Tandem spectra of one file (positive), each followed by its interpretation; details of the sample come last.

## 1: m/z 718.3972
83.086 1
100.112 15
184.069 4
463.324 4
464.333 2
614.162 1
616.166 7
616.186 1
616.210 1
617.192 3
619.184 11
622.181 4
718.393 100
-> Fragments with one fitting formula: 100.112 C6H14N+, 83.086 C6H11+. Formula: undetermined. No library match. tR 257 s.

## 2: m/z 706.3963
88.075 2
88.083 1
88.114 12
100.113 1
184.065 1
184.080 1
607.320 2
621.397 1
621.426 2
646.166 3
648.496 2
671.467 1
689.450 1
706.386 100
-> Fragments with one fitting formula: 100.113 C6H14N+, 88.075 C4H10NO+. Formula: undetermined. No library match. tR 256 s.

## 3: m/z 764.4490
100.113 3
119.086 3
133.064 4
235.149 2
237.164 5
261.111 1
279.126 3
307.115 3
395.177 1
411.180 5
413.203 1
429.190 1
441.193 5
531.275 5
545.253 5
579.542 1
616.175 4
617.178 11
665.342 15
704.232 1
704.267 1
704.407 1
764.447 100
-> Fragments with one fitting formula: 119.086 C9H11+, 100.113 C6H14N+. Formula: undetermined. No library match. tR 251 s.

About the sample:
Organism or sample type: Homo sapiens
Study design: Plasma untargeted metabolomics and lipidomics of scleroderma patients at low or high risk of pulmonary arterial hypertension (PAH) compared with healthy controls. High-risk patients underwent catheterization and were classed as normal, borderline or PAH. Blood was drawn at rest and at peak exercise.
Treatment: rest
Material: plasma
Method: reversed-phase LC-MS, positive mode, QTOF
Clinical group: healthy control
Title: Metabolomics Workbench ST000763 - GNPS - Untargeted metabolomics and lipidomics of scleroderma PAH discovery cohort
